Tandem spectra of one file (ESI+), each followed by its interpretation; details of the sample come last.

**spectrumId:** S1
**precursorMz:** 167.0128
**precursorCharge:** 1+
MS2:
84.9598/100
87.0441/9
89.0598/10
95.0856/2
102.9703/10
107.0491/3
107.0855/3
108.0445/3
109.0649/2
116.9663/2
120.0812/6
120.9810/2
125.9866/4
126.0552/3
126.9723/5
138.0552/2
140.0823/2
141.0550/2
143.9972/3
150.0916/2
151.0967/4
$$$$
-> Reads as inorganic or metal-containing ion. Confidence 0.80. It comes off at 6 s.

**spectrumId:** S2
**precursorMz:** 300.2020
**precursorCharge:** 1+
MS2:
57.0704/11 [C4H9+]
69.0702/6 [C5H9+]
71.0858/10 [C5H11+]
81.0700/6 [C6H9+]
83.0858/5 [C6H11+]
85.1059/4
87.0441/8 [C4H7O2+]
89.0597/100 [C4H9O2+]
90.0631/7
97.1012/11 [C7H13+]
109.1015/7 [C8H13+]
119.1549/4
133.0862/48 [C6H13O3+]
134.0898/4
141.1276/5 [C9H17O+]
147.1172/5 [C11H15+]
154.1140/4
164.9208/9
177.1123/14
180.8951/7
250.7367/5
272.8753/5
283.1750/34 [C12H27O7+ loss of NH3]
$$$$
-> [M+NH4]+ of C12H26O7; best candidate, uncertain: Hexaethylene glycol, OCCOCCOCCOCCOCCOCCO. Class: Organooxygen compounds. Confidence 0.65. It comes off at 7 s.
Candidates for C12H26O7 [M+NH4]+, with the chance of each: 65% Hexaethylene glycol, OCCOCCOCCOCCOCCOCCO; 35% something else

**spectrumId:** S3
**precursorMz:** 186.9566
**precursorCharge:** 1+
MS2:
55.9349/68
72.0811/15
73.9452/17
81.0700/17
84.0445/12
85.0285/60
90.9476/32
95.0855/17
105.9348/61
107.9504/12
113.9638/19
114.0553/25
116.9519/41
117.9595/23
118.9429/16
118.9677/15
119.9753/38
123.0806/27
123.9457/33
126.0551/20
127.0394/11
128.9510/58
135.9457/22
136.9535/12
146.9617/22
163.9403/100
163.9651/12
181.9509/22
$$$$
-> Reads as inorganic or metal-containing ion. Confidence 0.80. It comes off at 7 s.

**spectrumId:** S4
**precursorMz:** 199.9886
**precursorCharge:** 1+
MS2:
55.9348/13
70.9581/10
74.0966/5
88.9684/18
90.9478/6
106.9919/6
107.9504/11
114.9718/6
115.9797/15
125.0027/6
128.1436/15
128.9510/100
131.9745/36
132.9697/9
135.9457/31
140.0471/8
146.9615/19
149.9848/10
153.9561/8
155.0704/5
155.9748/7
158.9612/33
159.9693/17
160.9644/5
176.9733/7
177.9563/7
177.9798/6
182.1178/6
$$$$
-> Reads as inorganic or metal-containing ion. Confidence 0.80. It comes off at 7 s.

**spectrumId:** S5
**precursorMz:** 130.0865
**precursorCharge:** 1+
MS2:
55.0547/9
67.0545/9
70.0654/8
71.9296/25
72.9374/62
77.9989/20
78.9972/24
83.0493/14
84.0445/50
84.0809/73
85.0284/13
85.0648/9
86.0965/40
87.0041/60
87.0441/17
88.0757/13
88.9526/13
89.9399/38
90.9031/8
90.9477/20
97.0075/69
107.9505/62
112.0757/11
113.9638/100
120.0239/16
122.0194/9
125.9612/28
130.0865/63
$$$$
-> C6H12NO2+; most likely C6H11NO2 as [M+H]+. No structure assigned. Much of the strong signal is not assigned to this ion. It comes off at 8 s.

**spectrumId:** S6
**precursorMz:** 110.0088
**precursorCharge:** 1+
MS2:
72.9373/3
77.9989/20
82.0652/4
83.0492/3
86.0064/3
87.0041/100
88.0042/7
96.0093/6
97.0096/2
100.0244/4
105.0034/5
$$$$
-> Probably not a sample metabolite as such: magnesium adduct ion, MgC3H4NO2+. Confidence 0.94. It comes off at 8 s.

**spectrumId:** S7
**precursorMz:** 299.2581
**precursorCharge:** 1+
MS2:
55.0547/6 [C4H7+]
57.0703/19 [C4H9+]
67.0546/9 [C5H7+]
69.0701/9 [C5H9+]
71.0858/5 [C5H11+]
81.0700/12 [C6H9+]
83.0857/19 [C6H11+]
87.0441/14 [C4H7O2+]
89.0597/100
95.0856/10 [C7H11+]
97.1012/13 [C7H13+]
109.1013/9 [C8H13+]
123.1172/8 [C9H15+]
133.0862/65
147.1184/5
164.9203/12
173.0953/5
177.1122/14
181.8297/5
186.9122/6
203.1072/5
214.2146/5
235.9463/6
239.0879/6
246.2312/5
249.2174/5
283.1757/32
299.2576/6 [C18H35O3+ precursor]
$$$$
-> C18H35O3+; most likely C18H34O3 as [M+H]+. No structure assigned. Confidence 0.85. It comes off at 9 s.

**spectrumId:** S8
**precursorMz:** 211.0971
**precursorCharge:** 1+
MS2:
52.9528/3
59.0496/4
70.0654/5
86.0964/4
87.0441/24 [C4H7O2+]
88.0757/9
89.0598/17 [C4H9O2+]
99.0441/5 [C5H7O2+]
105.0336/60 [C7H5O+]
109.0651/4
111.0555/3
113.9638/12
133.0862/12
133.1017/4
149.0598/100 [C9H9O2+ loss of C2H6O2]
149.0961/4 [C10H13O+ loss of CH2O3]
150.0632/9
170.9142/5
175.0969/6
187.9169/10
188.9248/6
193.1072/3
193.1225/5
193.9304/21
194.1175/6
195.1231/11
197.1496/3
202.8974/3
$$$$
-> [M+H]+ of C11H14O4; a weak lead is 2-(2-Hydroxyethoxy)ethyl benzoate, O=C(OCCOCCO)c1ccccc1 or something close to it. Class: Benzene and substituted derivatives. Confidence 0.52. It comes off at 9 s.
Candidates for C11H14O4 [M+H]+, with the chance of each: 43% 2-(2-Hydroxyethoxy)ethyl benzoate, O=C(OCCOCCO)c1ccccc1; 57% something else

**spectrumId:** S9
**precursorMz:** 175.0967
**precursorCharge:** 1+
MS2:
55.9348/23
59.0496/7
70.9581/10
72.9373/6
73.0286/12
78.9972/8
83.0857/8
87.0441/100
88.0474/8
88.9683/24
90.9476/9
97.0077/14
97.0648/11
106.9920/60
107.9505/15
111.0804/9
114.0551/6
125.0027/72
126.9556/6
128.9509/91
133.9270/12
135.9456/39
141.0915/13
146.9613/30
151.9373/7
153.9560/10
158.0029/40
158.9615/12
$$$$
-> Ion formula probably C8H15O4+. The call may need more than this one scan. Much of the strong signal is not assigned to this ion. It comes off at 10 s.

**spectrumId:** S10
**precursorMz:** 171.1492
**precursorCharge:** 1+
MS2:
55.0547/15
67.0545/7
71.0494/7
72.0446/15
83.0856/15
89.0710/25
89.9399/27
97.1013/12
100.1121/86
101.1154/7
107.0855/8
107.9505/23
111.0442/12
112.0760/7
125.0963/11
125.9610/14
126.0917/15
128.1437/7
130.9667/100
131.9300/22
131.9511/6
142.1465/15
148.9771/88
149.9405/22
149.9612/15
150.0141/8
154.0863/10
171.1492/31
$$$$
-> C9H19N2O+; most likely C9H18N2O as [M+H]+. No structure assigned. Much of the strong signal is not assigned to this ion. It comes off at 11 s.

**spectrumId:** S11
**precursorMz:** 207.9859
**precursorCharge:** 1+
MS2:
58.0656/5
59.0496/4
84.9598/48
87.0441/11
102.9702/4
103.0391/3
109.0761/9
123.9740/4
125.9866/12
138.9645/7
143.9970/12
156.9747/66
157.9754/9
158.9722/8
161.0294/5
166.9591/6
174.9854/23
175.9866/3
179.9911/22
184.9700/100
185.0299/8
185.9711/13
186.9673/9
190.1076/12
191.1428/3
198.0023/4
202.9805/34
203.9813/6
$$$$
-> Reads as inorganic or metal-containing ion. Confidence 0.80. It comes off at 12 s.

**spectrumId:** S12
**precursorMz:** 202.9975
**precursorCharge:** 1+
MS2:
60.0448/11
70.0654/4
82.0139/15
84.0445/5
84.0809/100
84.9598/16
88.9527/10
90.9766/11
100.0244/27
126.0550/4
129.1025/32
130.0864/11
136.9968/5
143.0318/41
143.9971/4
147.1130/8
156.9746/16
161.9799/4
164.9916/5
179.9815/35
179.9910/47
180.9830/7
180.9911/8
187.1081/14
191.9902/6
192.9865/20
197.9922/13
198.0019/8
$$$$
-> No confident match or formula. It comes off at 12 s.

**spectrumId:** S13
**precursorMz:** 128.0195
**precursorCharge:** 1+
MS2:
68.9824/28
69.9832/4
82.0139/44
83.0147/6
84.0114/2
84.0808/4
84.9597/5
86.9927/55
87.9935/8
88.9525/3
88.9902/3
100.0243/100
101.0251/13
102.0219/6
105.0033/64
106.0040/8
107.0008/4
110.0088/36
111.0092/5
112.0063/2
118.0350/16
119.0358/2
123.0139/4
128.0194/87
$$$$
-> Probably not a sample metabolite as such: magnesium adduct ion, MgC3H6NO3+. Confidence 0.73. It comes off at 12 s.

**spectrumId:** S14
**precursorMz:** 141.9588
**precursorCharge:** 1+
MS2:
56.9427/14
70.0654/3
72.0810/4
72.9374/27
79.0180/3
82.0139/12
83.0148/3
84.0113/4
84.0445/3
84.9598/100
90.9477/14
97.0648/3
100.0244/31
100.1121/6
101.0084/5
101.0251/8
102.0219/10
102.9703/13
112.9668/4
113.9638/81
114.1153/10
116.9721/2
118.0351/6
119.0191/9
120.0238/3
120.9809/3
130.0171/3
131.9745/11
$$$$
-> Probably not a sample metabolite as such: iron adduct ion, FeC3H4NO2+. Confidence 0.97. It comes off at 13 s.

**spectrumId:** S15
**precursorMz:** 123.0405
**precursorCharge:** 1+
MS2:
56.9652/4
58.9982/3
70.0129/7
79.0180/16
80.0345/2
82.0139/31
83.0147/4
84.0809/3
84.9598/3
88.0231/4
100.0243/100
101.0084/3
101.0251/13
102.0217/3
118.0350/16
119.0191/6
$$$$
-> Probably not a sample metabolite as such: magnesium adduct ion, MgC4H7N2O+. Confidence 0.87. It comes off at 13 s.

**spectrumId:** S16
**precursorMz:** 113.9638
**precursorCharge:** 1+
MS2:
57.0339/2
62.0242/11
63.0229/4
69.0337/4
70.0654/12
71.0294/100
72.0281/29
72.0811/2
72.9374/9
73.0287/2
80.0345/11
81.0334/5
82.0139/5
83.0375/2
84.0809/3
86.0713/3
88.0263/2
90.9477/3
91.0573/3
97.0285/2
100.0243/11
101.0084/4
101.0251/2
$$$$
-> Probably not a sample metabolite as such: iron adduct ion, FeC2H4NO+. A better scan would help confirm this. Confidence 0.95. It comes off at 13 s.

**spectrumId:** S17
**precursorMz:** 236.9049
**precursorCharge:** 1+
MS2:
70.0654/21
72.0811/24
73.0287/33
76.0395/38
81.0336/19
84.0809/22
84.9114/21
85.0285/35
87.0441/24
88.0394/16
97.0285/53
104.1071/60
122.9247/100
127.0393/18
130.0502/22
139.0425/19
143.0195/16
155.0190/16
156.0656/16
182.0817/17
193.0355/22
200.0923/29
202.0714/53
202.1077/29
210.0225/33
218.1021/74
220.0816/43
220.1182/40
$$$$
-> No confident match or formula. It comes off at 14 s.

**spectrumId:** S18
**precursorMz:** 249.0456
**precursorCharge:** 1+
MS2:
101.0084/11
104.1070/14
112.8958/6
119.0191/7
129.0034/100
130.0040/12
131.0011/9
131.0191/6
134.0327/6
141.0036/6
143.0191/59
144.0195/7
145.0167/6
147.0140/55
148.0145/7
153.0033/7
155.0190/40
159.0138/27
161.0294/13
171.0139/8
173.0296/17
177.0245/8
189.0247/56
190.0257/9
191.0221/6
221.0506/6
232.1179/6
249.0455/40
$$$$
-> Losses from the precursor: C2H4O2 to 189.0247. It comes off at 14 s.

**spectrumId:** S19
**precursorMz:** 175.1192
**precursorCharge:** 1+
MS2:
60.0448/6 [C2H6NO+]
60.0560/22
60.0812/3
70.0654/91 [C4H8N+]
71.0687/3
72.0810/8 [C4H10N+]
73.0286/2
74.0602/3
84.0444/3
86.0600/6 [C4H8NO+ loss of C2H7N3O]
101.0597/3
112.0758/4
112.0870/3
113.0710/67 [C5H9N2O+ loss of CH6N2O]
114.0551/13 [C5H8NO2+ loss of CH7N3]
115.0867/31 [C5H11N2O+ loss of CH4N2O]
116.0707/35 [C5H10NO2+ (*CCCC(N)C(=O)O)]
117.0547/4
130.0866/3
130.0977/10 [C5H12N3O+ loss of CH3NO]
132.0212/7
140.1072/4
141.0660/3
158.0814/4
158.0923/8 [C6H12N3O2+ loss of NH3]
159.0763/100
160.0795/4
175.1191/24 [C6H15N4O2+ precursor]
$$$$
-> Likely Arginine, NC(N)=NCCCC(N)C(=O)O (C6H14N4O2, [M+H]+). Class: Carboxylic acids and derivatives. Confidence 0.90. It comes off at 14 s.
Candidates for C6H14N4O2 [M+H]+, with the chance of each: 90% Arginine, NC(N)=NCCCC(N)C(=O)O; 10% something else

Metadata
Species: Homo sapiens
Mass spectrometer: Q Exactive
Study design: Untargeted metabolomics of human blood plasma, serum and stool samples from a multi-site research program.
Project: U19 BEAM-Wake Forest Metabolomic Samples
